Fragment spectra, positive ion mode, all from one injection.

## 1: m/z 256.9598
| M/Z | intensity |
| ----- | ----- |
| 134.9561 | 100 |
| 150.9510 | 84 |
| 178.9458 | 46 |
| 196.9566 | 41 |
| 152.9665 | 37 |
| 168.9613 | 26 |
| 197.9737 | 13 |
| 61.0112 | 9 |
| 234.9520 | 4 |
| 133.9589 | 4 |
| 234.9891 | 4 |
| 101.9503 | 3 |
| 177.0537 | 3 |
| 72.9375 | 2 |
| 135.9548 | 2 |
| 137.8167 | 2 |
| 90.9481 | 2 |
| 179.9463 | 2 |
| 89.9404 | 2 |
Reads as inorganic or metal-containing ion. Eluted at 1.6 min.

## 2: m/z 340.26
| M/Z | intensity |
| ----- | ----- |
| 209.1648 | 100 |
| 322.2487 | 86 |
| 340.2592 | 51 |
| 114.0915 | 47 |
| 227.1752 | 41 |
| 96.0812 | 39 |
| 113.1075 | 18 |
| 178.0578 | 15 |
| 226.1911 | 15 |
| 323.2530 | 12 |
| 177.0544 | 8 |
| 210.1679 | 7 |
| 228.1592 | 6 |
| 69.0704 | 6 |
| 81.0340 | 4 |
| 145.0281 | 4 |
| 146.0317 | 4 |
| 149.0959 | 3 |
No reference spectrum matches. No confident formula. By mass alone: 114.0915 C6H12NO+, 113.1075 C6H13N2+, 96.0812 C6H10N+, 69.0704 C5H9+. Eluted at 1.6 min.

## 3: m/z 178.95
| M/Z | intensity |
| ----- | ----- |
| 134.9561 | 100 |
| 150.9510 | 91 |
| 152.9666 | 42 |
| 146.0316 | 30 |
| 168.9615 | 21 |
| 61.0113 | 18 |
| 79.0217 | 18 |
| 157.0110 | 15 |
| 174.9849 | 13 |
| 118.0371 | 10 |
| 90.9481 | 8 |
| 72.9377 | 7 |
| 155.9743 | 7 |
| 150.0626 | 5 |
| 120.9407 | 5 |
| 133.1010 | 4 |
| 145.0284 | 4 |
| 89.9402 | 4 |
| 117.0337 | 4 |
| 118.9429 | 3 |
Reads as inorganic or metal-containing ion. Eluted at 1.6 min.

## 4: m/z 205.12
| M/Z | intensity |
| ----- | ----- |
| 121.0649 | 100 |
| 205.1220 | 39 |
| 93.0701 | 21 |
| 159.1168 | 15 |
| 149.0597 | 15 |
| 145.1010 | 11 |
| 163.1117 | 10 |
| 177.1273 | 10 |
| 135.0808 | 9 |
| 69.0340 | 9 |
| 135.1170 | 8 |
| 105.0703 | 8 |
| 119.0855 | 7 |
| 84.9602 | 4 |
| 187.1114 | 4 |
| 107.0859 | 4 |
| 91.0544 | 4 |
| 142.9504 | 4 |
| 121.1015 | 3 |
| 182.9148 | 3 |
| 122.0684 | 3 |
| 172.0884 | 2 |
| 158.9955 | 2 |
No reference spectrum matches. No confident formula. By mass alone: 163.1117 C11H15O+, 135.1170 C10H15+, 135.0808 C9H11O+, 93.0701 C7H9+, 69.0340 C4H5O+. Eluted at 1.6 min.

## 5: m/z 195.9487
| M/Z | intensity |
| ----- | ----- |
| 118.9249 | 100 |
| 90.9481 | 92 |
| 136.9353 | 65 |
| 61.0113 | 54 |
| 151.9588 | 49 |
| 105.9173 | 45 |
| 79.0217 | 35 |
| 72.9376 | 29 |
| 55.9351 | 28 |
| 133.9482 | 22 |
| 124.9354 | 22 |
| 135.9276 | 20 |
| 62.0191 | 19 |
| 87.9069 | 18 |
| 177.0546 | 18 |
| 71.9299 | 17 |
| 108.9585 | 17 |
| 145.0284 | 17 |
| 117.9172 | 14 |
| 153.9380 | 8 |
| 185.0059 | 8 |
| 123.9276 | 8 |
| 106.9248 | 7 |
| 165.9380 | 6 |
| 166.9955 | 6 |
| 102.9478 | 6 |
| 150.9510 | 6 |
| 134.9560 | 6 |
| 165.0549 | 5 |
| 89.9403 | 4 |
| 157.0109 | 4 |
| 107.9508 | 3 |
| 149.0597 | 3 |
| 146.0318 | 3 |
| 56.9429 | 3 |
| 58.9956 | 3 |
Reads as inorganic or metal-containing ion. Eluted at 1.6 min.

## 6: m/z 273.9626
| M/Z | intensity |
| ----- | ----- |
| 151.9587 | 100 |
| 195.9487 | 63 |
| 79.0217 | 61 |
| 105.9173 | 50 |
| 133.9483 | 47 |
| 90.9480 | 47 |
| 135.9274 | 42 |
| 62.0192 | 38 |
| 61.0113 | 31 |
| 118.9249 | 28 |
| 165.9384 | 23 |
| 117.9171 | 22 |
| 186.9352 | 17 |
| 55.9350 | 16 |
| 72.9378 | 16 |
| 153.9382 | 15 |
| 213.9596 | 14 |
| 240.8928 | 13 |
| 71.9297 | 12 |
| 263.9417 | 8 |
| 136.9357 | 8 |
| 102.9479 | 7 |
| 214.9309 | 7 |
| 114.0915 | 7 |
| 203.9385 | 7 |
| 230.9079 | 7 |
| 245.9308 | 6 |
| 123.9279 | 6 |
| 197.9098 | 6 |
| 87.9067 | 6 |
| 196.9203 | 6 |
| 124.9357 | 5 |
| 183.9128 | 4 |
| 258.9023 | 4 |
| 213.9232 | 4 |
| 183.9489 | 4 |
Reads as inorganic or metal-containing ion. Eluted at 1.6 min.

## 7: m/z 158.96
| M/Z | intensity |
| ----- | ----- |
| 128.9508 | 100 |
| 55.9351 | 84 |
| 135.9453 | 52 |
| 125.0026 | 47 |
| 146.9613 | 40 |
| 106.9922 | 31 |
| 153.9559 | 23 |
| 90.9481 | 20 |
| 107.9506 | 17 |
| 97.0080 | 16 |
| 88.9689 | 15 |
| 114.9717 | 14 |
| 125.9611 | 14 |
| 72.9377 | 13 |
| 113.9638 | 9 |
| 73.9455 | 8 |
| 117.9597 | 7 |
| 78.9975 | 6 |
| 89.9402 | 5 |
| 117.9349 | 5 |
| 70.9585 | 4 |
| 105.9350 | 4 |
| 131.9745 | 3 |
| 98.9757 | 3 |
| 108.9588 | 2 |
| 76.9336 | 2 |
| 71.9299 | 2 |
Reads as inorganic or metal-containing ion. Eluted at 1.7 min.

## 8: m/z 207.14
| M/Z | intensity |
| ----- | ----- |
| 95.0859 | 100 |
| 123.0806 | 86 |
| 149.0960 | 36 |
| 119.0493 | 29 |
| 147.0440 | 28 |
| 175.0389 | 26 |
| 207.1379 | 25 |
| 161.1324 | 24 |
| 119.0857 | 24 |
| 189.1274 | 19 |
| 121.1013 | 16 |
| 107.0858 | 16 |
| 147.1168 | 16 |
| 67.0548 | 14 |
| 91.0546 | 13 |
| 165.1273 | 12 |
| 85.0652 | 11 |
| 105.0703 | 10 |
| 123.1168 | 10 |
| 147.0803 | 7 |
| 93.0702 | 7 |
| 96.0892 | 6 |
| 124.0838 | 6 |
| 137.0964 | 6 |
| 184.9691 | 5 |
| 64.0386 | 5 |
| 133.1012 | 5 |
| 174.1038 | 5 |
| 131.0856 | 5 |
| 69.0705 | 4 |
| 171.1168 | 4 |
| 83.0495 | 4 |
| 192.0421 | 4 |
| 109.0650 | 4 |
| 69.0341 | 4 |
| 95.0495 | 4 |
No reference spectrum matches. No confident formula. By mass alone: 137.0964 C9H13O+, 123.0806 C8H11O+, 121.1013 C9H13+, 119.0857 C9H11+, 107.0858 C8H11+, 105.0703 C8H9+, 95.0859 C7H11+, 93.0702 C7H9+, 91.0546 C7H7+, 85.0652 C5H9O+, 67.0548 C5H7+. Eluted at 1.7 min.

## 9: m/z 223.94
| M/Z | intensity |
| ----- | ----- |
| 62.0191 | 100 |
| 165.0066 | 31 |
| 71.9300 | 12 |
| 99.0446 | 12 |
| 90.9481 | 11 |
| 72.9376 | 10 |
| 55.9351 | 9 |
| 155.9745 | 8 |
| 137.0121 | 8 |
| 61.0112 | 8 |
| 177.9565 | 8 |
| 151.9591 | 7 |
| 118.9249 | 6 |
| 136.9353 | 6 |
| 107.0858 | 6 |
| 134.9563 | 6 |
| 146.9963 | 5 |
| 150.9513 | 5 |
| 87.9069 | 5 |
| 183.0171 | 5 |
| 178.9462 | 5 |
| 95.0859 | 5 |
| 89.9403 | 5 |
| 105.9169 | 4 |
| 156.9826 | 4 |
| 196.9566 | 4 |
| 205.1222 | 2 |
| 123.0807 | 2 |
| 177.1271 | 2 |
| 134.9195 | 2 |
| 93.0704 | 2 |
Reads as inorganic or metal-containing ion. This scan alone may not settle the call. Eluted at 1.7 min.

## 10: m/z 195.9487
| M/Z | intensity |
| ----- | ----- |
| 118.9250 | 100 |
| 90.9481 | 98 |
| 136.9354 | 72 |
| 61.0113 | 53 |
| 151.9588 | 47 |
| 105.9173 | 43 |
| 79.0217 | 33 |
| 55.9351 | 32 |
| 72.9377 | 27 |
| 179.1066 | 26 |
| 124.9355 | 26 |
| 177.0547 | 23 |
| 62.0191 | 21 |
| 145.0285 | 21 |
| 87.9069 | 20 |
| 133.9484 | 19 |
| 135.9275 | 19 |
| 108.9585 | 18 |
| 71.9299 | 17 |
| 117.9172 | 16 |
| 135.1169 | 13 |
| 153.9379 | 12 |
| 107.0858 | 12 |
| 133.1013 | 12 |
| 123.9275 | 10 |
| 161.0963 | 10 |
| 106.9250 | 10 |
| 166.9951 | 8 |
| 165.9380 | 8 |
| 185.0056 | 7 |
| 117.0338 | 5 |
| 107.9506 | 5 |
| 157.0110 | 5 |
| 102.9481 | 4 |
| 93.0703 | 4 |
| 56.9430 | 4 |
Reads as inorganic or metal-containing ion. Eluted at 1.7 min.

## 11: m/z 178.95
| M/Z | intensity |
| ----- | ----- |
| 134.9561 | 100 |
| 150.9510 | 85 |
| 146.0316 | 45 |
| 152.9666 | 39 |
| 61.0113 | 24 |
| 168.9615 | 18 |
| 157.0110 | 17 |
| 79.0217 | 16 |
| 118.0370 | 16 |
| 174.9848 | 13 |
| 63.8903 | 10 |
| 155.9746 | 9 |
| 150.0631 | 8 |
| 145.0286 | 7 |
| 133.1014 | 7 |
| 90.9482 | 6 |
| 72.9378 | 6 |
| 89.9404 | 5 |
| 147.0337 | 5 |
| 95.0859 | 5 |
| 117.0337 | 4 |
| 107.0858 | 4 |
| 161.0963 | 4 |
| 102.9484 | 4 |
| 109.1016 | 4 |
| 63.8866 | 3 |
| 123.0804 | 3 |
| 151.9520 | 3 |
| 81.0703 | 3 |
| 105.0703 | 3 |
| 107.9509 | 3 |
Reads as inorganic or metal-containing ion. Eluted at 1.7 min.

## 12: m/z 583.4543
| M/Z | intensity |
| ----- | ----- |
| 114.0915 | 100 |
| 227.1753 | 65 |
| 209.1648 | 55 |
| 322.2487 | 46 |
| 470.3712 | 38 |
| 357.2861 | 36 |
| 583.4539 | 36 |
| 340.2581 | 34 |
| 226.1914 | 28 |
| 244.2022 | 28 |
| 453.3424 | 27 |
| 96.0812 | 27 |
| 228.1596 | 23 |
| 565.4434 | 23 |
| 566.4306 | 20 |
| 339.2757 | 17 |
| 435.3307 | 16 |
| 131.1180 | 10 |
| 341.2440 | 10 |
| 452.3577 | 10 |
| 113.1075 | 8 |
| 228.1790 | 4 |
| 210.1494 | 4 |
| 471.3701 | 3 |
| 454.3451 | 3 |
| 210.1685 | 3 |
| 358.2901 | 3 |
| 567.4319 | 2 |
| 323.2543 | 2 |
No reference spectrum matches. No confident formula. By mass alone: 131.1180 C6H15N2O+, 114.0915 C6H12NO+, 113.1075 C6H13N2+, 96.0812 C6H10N+. Eluted at 1.7 min.

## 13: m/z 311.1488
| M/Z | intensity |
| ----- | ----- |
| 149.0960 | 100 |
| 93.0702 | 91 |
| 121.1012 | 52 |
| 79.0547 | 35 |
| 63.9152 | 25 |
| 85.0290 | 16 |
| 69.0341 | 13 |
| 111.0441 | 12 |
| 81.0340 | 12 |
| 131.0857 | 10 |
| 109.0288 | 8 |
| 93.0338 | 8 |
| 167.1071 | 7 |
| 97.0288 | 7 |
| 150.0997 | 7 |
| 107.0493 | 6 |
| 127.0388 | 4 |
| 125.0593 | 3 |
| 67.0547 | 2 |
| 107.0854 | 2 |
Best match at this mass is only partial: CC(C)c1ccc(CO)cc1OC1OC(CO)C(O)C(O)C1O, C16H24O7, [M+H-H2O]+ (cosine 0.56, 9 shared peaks). No confident formula. By mass alone: 167.1071 C10H15O2+, 149.0960 C10H13O+, 131.0857 C10H11+, 121.1012 C9H13+, 111.0441 C6H7O2+, 109.0288 C6H5O2+, 107.0493 C7H7O+, 97.0288 C5H5O2+, 93.0702 C7H9+, 93.0338 C6H5O+, 85.0290 C4H5O2+, 81.0340 C5H5O+, 79.0547 C6H7+, 69.0341 C4H5O+. Eluted at 1.7 min.

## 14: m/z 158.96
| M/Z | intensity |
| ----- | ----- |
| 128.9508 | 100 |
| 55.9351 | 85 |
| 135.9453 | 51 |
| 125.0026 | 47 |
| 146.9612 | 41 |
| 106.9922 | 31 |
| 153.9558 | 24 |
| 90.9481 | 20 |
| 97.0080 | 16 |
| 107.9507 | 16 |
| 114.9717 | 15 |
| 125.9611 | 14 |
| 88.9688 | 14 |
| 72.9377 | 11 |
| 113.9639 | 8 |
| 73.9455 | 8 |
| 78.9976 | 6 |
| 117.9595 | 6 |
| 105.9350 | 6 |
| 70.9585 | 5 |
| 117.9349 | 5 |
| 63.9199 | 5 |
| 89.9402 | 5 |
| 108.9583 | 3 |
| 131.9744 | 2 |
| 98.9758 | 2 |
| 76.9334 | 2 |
Reads as inorganic or metal-containing ion. Eluted at 1.7 min.

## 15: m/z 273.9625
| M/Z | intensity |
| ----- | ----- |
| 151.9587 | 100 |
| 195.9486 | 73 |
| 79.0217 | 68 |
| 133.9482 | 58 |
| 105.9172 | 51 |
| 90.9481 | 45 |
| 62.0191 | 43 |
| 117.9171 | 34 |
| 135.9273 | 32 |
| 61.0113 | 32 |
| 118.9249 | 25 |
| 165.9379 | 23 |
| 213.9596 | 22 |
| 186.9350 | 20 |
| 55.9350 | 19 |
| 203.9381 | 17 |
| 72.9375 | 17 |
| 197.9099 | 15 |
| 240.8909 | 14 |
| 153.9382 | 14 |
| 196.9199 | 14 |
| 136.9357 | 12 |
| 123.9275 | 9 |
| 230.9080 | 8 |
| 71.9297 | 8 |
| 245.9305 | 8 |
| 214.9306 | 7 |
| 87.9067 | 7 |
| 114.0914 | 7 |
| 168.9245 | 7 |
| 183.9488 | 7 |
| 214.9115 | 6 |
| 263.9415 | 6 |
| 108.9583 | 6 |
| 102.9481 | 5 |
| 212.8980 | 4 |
Reads as inorganic or metal-containing ion. Eluted at 1.7 min.

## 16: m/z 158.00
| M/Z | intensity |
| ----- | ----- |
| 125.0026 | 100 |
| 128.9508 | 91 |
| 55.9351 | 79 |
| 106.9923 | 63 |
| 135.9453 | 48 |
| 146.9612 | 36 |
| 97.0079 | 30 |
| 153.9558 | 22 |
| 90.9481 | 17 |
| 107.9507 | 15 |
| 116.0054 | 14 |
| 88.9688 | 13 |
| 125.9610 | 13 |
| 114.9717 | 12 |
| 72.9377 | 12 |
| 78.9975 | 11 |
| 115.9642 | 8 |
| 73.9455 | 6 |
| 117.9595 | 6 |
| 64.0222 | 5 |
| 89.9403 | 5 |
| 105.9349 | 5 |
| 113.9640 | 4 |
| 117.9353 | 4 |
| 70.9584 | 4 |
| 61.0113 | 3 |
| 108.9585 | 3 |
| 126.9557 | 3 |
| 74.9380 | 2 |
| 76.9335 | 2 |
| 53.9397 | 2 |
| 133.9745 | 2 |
Reads as inorganic or metal-containing ion. Eluted at 1.7 min.

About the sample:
Species: Euphorbiaceae
Instrument: Q-Exactive Plus
Preparation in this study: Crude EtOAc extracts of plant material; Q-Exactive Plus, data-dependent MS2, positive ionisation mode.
Method: Q-Exactive Plus, ddMS2, positive mode
Material: plant crude extract
Setting: New Caledonia
Extract: ethyl acetate
Study: New Caledonian Euphorbiaceae part1
Tags: euphorbiaceae, new-caledonia
